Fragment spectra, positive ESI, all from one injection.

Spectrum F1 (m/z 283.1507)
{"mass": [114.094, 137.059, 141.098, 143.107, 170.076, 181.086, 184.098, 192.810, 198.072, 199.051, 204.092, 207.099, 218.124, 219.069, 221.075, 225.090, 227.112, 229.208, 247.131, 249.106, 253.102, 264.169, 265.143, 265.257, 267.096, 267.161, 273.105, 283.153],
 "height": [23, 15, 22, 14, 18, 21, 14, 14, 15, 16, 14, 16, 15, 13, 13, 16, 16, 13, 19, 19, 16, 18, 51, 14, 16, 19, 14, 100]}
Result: Ion formula probably C15H23O5+. This scan alone may not settle the call. Some main peaks are unassigned, so the spectrum may be mixed. It comes off at 127 s.

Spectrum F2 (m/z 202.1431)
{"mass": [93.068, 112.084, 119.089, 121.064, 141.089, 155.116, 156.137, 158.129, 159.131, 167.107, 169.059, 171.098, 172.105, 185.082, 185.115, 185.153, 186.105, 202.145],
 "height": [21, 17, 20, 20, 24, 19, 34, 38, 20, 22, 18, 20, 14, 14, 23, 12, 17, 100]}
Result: Ion formula probably C10H20NO3+. It comes off at 129 s.

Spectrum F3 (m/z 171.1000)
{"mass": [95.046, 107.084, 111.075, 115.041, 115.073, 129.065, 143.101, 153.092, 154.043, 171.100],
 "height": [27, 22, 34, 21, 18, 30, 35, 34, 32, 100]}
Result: Ion formula probably C9H15O3+. This scan alone may not settle the call. It comes off at 131 s.

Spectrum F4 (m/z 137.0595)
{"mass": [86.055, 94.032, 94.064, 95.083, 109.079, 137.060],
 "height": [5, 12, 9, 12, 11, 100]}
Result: Ion formula probably C8H9O2+. This scan alone may not settle the call. It comes off at 131 s.

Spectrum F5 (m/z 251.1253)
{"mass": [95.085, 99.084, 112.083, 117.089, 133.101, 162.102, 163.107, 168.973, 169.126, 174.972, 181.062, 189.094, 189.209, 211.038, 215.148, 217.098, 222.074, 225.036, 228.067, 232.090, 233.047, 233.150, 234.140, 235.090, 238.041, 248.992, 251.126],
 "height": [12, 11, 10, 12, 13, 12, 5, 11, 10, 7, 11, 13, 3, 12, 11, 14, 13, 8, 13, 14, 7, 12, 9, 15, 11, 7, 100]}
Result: Ion formula probably C12H20NaO4+. This scan alone may not settle the call. It comes off at 132 s.

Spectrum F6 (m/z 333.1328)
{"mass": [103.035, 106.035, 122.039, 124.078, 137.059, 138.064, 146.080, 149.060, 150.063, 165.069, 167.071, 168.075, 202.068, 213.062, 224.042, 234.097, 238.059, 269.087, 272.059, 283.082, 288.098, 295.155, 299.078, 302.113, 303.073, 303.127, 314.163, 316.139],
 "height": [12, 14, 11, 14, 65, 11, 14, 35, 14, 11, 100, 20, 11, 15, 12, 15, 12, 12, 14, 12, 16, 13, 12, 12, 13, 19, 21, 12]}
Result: Ion formula probably C18H21O6+. Some main peaks are unassigned, so the spectrum may be mixed. It comes off at 134 s.

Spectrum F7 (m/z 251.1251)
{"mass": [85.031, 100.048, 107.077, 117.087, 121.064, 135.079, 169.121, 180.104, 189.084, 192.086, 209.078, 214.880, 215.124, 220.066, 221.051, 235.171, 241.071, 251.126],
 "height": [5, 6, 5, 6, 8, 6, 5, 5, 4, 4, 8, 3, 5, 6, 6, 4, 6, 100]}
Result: Ion formula probably C12H20NaO4+. This scan alone may not settle the call. It comes off at 135 s.

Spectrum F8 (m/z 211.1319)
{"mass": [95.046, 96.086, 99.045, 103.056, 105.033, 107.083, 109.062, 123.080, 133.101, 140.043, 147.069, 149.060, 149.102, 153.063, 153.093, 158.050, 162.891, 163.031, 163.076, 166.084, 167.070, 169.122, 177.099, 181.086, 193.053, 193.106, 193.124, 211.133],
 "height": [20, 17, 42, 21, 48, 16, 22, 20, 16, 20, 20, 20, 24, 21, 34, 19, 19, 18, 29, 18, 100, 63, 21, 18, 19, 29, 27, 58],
 "label": ["", "", "C5H7O2+", "C8H7+", "C7H5O+", "", "", "C8H11O+ (C4H8O2 lost)", "C10H13+ (C2H6O3 lost)", "", "", "C9H9O2+ (C3H10O lost)", "", "", "C9H13O2+ (C3H6O lost)", "", "", "", "C10H11O2+ (C2H8O lost)", "", "C9H11O3+ (C3H8 lost)", "C10H17O2+ (C2H2O lost)", "", "C10H13O3+ (C2H6 lost)", "", "", "C12H17O2+ (H2O lost)", "precursor"]}
Result: Ion formula probably C12H19O3+. (p = 0.74). It comes off at 135 s.

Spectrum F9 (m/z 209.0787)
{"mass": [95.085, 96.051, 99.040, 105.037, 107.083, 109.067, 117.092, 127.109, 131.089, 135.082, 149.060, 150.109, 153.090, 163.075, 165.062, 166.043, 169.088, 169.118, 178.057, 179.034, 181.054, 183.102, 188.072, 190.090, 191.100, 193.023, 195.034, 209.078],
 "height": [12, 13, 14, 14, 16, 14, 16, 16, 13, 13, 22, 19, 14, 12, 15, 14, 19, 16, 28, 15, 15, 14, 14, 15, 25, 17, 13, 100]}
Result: Ion formula probably C11H13O4+. This scan alone may not settle the call. It comes off at 138 s.

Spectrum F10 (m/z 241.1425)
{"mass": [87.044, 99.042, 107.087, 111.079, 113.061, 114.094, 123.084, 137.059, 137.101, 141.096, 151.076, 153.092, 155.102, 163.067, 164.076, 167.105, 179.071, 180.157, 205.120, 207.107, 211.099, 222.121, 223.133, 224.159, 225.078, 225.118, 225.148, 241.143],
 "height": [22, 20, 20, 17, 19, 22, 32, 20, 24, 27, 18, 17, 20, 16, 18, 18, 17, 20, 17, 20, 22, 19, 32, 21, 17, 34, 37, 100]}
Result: Ion formula probably C13H21O4+. It comes off at 141 s.

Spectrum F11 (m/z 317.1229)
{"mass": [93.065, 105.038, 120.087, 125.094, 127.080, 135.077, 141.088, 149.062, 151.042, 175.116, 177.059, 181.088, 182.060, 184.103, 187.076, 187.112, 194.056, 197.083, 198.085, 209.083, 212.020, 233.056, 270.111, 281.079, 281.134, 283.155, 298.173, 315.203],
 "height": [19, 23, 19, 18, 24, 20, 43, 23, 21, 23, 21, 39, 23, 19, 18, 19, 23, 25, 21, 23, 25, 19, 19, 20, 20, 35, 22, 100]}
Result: Ion formula probably C14H21O8+. This scan alone may not settle the call. Some main peaks are unassigned, so the spectrum may be mixed. It comes off at 141 s.

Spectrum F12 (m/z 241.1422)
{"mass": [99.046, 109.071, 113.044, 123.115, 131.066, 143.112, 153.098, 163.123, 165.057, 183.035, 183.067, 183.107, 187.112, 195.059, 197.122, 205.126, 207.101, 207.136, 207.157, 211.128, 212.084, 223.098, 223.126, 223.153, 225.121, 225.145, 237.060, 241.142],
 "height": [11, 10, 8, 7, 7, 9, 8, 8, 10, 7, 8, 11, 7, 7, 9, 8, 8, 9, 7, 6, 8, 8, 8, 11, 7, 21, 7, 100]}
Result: Ion formula probably C13H21O4+. This scan alone may not settle the call. It comes off at 142 s.

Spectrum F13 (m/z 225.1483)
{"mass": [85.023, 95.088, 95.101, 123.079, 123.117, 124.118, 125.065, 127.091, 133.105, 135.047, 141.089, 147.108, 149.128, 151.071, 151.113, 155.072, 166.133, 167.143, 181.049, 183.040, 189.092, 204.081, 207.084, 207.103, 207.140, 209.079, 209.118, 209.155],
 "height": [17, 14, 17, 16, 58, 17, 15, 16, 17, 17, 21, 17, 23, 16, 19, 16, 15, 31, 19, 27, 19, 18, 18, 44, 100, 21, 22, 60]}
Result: The ion is C13H21O3+. Some main peaks are unassigned, so the spectrum may be mixed. It comes off at 143 s.

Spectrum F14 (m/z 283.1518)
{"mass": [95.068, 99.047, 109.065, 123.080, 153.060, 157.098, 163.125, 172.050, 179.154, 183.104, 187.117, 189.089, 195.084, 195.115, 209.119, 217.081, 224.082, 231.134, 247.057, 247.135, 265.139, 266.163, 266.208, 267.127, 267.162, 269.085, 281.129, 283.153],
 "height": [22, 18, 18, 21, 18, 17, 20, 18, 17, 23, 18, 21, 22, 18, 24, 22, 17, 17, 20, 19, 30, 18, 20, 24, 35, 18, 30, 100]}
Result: Ion formula probably C15H23O5+. This scan alone may not settle the call. Some main peaks are unassigned, so the spectrum may be mixed. It comes off at 144 s.

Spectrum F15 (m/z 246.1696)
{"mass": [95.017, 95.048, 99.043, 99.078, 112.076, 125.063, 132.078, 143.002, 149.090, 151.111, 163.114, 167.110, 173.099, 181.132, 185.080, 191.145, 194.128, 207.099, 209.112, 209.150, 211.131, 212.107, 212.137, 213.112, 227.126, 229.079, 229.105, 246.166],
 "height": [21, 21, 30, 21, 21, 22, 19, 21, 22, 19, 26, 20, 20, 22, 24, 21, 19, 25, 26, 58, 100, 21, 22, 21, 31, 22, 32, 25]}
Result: The ion is C12H24NO4+. This scan alone may not settle the call. Some main peaks are unassigned, so the spectrum may be mixed. It comes off at 145 s.

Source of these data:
Acquired on: maXis
Sample: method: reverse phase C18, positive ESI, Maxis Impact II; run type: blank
Data set: Lululemon clothes study
Accession: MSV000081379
